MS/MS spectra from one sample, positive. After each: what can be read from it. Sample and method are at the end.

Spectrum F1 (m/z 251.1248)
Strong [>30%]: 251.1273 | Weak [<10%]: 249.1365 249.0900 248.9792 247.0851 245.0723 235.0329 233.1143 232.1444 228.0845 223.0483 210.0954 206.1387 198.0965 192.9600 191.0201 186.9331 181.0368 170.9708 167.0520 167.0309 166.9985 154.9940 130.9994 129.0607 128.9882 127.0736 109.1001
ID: Tentative composition C12H20NaO4+. Observed at 3.6 min.

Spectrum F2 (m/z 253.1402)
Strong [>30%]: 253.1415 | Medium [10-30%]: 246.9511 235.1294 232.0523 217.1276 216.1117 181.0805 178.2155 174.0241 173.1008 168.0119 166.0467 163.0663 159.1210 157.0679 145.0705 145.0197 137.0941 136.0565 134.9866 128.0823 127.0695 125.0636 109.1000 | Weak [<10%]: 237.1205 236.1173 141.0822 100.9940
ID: Tentative composition C12H22NaO4+. The call may need more than this one scan. Some main peaks are unassigned, so the spectrum may be mixed. Observed at 3.7 min.

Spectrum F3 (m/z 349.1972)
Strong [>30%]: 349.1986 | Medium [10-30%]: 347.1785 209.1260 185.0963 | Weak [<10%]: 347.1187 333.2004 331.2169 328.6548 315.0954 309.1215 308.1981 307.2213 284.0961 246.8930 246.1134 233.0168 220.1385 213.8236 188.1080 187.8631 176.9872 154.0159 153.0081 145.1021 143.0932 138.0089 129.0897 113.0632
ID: Tentative composition C20H29O5+. This scan alone may not settle the call. Observed at 3.8 min.

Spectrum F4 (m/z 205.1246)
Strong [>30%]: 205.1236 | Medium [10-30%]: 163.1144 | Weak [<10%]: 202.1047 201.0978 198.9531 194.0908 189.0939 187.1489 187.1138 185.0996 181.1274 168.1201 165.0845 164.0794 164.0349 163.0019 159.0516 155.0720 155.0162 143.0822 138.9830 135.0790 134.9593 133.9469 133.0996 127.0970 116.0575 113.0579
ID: Losses from the precursor: H2O to 187.1138, C2H2O to 163.1144. No formula scored well. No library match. Observed at 4.0 min.

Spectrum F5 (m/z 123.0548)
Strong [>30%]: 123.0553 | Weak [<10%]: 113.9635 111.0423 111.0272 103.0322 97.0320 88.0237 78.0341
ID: Tentative composition C6H7N2O+. This scan alone may not settle the call. Observed at 4.0 min.

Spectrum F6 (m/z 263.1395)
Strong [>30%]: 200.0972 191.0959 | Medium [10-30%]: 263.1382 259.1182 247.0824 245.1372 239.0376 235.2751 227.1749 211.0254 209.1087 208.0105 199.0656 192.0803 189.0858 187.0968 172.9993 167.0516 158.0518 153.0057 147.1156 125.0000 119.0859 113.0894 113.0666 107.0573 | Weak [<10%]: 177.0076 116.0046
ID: Losses from the precursor: 3 H2O to 209.1087. Fragments with one fitting formula: 119.0859 C9H11+. No formula scored well. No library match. Observed at 4.0 min.

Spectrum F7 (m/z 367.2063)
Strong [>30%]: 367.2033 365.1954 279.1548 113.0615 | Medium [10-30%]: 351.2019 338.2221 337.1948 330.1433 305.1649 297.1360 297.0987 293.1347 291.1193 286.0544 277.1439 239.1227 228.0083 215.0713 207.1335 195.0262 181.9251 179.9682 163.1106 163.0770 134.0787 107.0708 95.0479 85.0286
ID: Losses from the precursor: CH2O to 337.1948. Fragments with one fitting formula: 85.0286 C4H5O2+. No formula scored well. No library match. Observed at 4.1 min.

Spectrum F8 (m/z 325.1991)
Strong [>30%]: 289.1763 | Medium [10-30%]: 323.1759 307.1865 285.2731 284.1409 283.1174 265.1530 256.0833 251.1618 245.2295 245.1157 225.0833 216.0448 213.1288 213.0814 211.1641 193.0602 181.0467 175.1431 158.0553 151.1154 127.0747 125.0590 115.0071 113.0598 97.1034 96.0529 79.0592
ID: Losses from the precursor: H2O to 307.1865, 2 H2O to 289.1763. No formula scored well. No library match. Observed at 4.2 min.

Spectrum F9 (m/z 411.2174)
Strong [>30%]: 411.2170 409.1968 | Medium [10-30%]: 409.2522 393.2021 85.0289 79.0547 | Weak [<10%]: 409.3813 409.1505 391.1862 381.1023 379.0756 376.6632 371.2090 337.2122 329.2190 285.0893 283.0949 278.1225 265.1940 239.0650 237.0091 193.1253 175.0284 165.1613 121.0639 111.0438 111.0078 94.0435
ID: Fragments with one fitting formula: 85.0289 C4H5O2+, 79.0547 C6H7+. No formula scored well. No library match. Observed at 4.2 min.

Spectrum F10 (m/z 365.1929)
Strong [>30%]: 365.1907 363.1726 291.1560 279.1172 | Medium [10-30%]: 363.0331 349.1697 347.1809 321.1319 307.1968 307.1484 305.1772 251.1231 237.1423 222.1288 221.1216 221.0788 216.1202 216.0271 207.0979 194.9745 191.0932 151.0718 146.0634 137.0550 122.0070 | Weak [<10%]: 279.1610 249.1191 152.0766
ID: Losses from the precursor: H2O to 347.1809. Formula candidates: C15H29N2O8+, score 0.27. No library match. Observed at 4.4 min.

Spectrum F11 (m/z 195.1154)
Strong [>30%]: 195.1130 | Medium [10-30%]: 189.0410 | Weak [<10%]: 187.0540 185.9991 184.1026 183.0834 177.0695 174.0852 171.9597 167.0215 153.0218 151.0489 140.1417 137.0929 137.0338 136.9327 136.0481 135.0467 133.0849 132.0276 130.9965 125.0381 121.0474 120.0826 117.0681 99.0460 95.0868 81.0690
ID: Losses from the precursor: C2H5NO2 to 120.0826, C6H6 to 117.0681. Fragments with one fitting formula: 95.0868 C7H11+. No formula scored well. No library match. Observed at 4.4 min.

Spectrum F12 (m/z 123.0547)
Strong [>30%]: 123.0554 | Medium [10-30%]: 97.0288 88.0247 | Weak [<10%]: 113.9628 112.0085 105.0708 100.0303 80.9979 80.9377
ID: Tentative composition C6H7N2O+. This scan alone may not settle the call. Observed at 4.5 min.

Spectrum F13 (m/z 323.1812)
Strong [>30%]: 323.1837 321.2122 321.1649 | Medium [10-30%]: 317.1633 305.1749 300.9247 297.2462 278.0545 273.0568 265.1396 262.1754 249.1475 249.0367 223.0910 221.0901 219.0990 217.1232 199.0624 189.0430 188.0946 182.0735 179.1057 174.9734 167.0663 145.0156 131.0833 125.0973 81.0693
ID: Fragments with one fitting formula: 125.0973 C8H13O+. No formula scored well. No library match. Observed at 4.8 min.

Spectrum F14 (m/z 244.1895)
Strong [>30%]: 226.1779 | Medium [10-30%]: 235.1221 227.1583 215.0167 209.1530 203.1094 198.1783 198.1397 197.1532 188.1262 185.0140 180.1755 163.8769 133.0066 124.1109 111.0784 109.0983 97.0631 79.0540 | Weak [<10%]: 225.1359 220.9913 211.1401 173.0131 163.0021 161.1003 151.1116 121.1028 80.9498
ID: Tentative composition C13H26NO3+. Estimated probability 0.71. Observed at 4.8 min.
Assigned peaks: 79.0540 C6H7+ | 97.0631 C6H9O+ | 124.1109 C8H14N+ | 151.1116 C10H15O+ (C3H11NO2 lost) | 180.1755 C12H22N+ (CH2O2 + H2O lost) | 188.1262 C9H18NO3+ (C4H8 lost) | 197.1532 C12H21O2+ (CH5NO lost) | 209.1530 C13H21O2+ (H2O + NH3 lost) | 226.1779 C13H24NO2+ (H2O lost)

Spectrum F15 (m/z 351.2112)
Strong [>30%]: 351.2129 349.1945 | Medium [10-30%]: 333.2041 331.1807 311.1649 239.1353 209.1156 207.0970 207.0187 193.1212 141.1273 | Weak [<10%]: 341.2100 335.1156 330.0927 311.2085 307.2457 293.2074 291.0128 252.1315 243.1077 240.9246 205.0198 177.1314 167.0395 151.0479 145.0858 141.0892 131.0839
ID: Formula candidates: C15H31N2O7+, score 0.16. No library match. Observed at 5.2 min.

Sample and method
MS platform: maXis
Run type: blank
Title: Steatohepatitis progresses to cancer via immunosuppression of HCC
Tags: HCC, NAFLD, NASH
